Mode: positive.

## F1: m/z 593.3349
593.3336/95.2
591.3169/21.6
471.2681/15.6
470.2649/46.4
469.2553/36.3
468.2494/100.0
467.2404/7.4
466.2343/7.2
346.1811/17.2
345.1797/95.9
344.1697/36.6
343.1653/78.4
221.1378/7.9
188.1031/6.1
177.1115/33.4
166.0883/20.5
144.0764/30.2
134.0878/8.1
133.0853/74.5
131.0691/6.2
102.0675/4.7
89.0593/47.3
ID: C33H45N4O6+; most likely C33H44N4O6 as [M+H]+. No structure assigned. This scan alone may not settle the call. (p = 0.75). tR 4.1 min.
Candidates for C33H44N4O6 [M+H]+, with the chance of each: CCC1=C(C)C(=O)NC1CC1=NC(=Cc2[nH]c(CC3NC(=O)C(CC)C3C)c(C)c2CCC(=O)O)C(CCC(=O)O)=C1C (in silico): 0.10 | CCC=C(C)C(Cc1[nH]c(C=C2N=C(CC3NC(=O)C(C)=C3CC)C(C)=C2CCC(=O)O)c(CCC(=O)O)c1C)NC=O: 0.03 | something else: 0.87

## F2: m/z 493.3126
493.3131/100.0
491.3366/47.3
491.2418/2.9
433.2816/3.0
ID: Tentative composition C26H46NaO7+. This ion alone may not settle the call. tR 7.5 min.

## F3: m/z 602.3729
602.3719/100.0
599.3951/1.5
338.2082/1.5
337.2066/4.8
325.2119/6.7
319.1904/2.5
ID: Tentative composition C27H56NO13+. This scan alone may not settle the call. tR 8.1 min.

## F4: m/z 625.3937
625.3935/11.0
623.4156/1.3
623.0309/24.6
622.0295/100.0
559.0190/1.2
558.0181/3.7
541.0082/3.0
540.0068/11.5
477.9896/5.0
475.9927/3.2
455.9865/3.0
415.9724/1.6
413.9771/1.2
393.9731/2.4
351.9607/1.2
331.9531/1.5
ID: Tentative composition C32H58NaO10+. This ion alone may not settle the call. Much of the strong signal is not assigned to this ion. tR 7.4 min.

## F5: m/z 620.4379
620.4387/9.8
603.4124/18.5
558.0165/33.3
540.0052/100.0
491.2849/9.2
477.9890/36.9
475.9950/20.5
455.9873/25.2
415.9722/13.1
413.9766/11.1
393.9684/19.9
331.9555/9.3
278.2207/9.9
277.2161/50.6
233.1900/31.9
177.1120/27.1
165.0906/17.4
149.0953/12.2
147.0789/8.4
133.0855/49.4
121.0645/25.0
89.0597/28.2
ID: Mass differences fit NH3 to 603.4124. Ion formula C32H62NO10+; adduct and structure open. tR 6.7 min.

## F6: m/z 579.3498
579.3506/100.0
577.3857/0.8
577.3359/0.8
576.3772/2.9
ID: Ion formula C30H52NaO9+; adduct and structure open. This ion alone may not settle the call. tR 7.1 min.

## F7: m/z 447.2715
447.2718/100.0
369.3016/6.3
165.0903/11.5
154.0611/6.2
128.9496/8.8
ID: Tentative composition C24H40NaO6+. (p = 0.64). tR 7.3 min.

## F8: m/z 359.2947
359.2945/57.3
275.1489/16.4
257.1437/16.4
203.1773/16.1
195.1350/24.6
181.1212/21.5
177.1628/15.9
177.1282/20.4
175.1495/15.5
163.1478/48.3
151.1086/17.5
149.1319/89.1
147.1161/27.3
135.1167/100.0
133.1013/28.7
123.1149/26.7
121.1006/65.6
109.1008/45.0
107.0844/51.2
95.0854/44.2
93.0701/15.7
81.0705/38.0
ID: Main product ions: 149.1319 C11H17+, 135.1167 C10H15+, 121.1006 C9H13+, 107.0844 C8H11+. Tentatively Lithocholic acid, CC(CCC(=O)O)C1CCC2C3CCC4CC(O)CCC4(C)C3CCC12C (C24H40O3, [M+H-H2O]+). Class: Steroids and steroid derivatives. (p = 0.59). tR 6.8 min.
Candidates for C24H40O3 [M+H-H2O]+, with the chance of each: Lithocholic acid, CC(CCC(=O)O)C1CCC2C3CCC4CC(O)CCC4(C)C3CCC12C: 0.59 | CC(CCC(=O)O)C1CCC2C3CCC4CCCC(O)C4(C)C3CCC12C: 0.04 | 7alpha-Hydroxy-5beta-cholan-24-oic Acid, CC(CCC(=O)O)C1CCC2C3C(O)CC4CCCCC4(C)C3CCC12C: 0.03 | something else: 0.34

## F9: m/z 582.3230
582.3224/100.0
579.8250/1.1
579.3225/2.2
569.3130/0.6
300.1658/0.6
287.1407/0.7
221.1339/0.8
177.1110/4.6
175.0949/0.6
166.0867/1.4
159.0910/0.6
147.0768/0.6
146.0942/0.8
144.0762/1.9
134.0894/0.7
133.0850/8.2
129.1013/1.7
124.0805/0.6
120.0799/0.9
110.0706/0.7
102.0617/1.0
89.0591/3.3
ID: By mass alone: 120.0799 C8H10N+, 110.0706 C5H8N3+, 89.0591 C4H9O2+. Often a marker: 89.0591 (polyethylene glycol unit); isomers are possible. No confident formula. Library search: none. tR 4.0 min.

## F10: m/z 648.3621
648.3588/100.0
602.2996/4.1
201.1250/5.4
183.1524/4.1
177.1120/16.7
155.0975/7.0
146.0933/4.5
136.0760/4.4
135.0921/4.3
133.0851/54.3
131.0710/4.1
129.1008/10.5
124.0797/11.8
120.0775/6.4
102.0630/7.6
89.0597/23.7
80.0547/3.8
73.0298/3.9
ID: By mass alone: 136.0760 C8H10NO+, 89.0597 C4H9O2+. Often a marker: 89.0597 (polyethylene glycol unit); isomers are possible. No confident formula. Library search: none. tR 4.2 min.

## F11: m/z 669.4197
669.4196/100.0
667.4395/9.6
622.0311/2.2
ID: Tentative composition C34H62NaO11+. This ion alone may not settle the call. tR 7.5 min.

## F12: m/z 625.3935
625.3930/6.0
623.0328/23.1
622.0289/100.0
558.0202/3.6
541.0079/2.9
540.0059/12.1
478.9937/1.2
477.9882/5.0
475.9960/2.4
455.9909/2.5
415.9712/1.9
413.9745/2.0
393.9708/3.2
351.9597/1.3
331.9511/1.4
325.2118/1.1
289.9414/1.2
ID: Tentative composition C34H57O10+. The call may need more than this one scan. Much of the strong signal is not assigned to this ion. tR 8.2 min.

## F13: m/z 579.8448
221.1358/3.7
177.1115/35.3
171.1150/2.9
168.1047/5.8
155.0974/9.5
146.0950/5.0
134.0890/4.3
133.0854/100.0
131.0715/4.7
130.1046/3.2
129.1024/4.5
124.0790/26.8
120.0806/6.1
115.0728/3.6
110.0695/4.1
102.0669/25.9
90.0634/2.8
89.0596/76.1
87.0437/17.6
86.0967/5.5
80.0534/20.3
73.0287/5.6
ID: By mass alone: 120.0806 C8H10N+, 89.0596 C4H9O2+, 87.0437 C4H7O2+. Often a marker: 89.0596 (polyethylene glycol unit); isomers are possible. No confident formula. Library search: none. tR 4.1 min.

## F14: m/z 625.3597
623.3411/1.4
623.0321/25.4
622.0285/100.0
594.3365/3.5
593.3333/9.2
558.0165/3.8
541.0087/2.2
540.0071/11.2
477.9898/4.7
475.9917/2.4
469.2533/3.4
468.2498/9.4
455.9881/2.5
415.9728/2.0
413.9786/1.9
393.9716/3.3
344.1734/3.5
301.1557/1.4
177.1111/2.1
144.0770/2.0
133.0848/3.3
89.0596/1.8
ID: Ion formula C34H49N4O7+; adduct and structure open. This scan alone may not settle the call. Much of the strong signal is not assigned to this ion. tR 4.1 min.

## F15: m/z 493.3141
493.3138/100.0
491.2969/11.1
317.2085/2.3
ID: Tentative composition C26H46NaO7+. This scan alone may not settle the call. tR 7.2 min.

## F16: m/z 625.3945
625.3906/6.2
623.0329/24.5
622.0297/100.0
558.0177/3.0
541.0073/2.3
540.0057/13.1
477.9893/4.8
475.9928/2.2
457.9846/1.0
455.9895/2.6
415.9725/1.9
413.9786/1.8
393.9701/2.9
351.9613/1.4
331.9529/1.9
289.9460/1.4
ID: Tentative composition C34H57O10+. The call may need more than this one scan. Much of the strong signal is not assigned to this ion. tR 8.4 min.

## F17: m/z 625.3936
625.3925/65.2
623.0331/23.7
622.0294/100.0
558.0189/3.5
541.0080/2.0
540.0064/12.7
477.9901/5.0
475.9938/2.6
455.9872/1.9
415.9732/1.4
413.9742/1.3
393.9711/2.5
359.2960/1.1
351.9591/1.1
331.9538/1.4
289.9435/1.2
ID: Tentative composition C32H58NaO10+. This ion alone may not settle the call. Much of the strong signal is not assigned to this ion. tR 6.8 min.

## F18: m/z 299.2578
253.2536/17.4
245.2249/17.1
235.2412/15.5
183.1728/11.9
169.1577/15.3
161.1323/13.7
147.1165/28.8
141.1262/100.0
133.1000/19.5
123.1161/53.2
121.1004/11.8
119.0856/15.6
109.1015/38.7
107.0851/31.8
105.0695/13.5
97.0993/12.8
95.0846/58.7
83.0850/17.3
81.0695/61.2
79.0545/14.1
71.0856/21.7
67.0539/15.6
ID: Mass differences fit 3 H2O to 245.2249, CH2O2 + H2O to 235.2412. Peaks explained: 141.1262 C9H17O+, 123.1161 C9H15+, 95.0846 C7H11+, 81.0695 C6H9+. Tentatively 10-Oxooctadecanoic acid, CCCCCCCCC(=O)CCCCCCCCC(=O)O (C18H34O3, [M+H]+). Class: Fatty Acyls. (p = 0.65). tR 7.2 min.
Candidates for C18H34O3 [M+H]+, with the chance of each: 10-Oxooctadecanoic acid, CCCCCCCCC(=O)CCCCCCCCC(=O)O: 0.65 | something else: 0.35

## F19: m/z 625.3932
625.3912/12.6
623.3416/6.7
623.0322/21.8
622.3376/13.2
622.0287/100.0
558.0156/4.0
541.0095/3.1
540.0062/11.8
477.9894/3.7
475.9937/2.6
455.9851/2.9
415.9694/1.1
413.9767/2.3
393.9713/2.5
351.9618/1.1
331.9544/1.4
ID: Tentative composition C32H58NaO10+. This ion alone may not settle the call. Much of the strong signal is not assigned to this ion. tR 7.3 min.

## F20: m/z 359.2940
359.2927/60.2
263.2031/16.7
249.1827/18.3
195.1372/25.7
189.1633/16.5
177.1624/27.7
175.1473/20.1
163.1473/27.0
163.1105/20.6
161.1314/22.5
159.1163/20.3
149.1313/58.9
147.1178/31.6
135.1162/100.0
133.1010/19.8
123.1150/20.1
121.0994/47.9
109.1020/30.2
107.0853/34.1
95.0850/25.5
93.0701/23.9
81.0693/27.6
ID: Fragments: 177.1624 C13H21+, 163.1473 C12H19+, 149.1313 C11H17+, 135.1162 C10H15+, 107.0853 C8H11+, 81.0693 C6H9+. Tentatively Lithocholic acid, CC(CCC(=O)O)C1CCC2C3CCC4CC(O)CCC4(C)C3CCC12C (C24H40O3, [M+H-H2O]+). Class: Steroids and steroid derivatives. (p = 0.59). tR 6.8 min.
Candidates for C24H40O3 [M+H-H2O]+, with the chance of each: Lithocholic acid, CC(CCC(=O)O)C1CCC2C3CCC4CC(O)CCC4(C)C3CCC12C: 0.59 | CC(CCC(=O)O)C1CCC2C3CCC4CCCC(O)C4(C)C3CCC12C: 0.04 | 7alpha-Hydroxy-5beta-cholan-24-oic Acid, CC(CCC(=O)O)C1CCC2C3C(O)CC4CCCCC4(C)C3CCC12C: 0.03 | something else: 0.34

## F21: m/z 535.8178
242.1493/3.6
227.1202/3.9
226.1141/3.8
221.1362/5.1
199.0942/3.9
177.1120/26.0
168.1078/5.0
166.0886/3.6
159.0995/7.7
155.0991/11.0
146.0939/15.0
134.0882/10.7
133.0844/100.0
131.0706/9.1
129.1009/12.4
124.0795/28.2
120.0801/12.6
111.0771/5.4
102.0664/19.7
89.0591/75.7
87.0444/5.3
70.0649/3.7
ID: By mass alone: 131.0706 C6H11O3+, 120.0801 C8H10N+, 89.0591 C4H9O2+. Often a marker: 89.0591 (polyethylene glycol unit); isomers are possible. No confident formula. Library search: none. tR 4.0 min.

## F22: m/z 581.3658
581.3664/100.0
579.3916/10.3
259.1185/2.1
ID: Ion formula C30H54NaO9+; adduct and structure open. This ion alone may not settle the call. tR 7.5 min.

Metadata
Sample origin: Homo sapiens
Mass spectrometer: maXis
Preparation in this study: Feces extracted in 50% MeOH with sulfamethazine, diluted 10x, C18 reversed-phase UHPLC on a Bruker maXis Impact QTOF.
Treatment: no buffer
Clinical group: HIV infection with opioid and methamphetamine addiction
Method: C18 RP-UHPLC, Bruker maXis Impact
Material: feces
Extract: 50% methanol
Study: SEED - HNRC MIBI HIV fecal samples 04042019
Keywords: CMI, SEED, HIV, fecal, Human
